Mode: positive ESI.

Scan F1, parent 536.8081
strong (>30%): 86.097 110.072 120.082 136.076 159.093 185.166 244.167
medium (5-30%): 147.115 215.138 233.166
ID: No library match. Formula: undetermined. Low-mass fragments fit 120.082 C8H10N+, 86.097 C5H12N+. Possible markers: 120.082 (phenylalanine immonium), 86.097 (leucine or isoleucine immonium). Elutes at 3.6 min.

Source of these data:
Organism: Mus musculus
Acquired on: maXis
Study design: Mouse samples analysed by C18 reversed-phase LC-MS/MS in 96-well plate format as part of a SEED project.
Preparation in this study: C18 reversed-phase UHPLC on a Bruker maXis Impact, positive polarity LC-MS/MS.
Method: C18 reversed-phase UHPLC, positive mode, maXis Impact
Study: SEED - select analysis files
Repository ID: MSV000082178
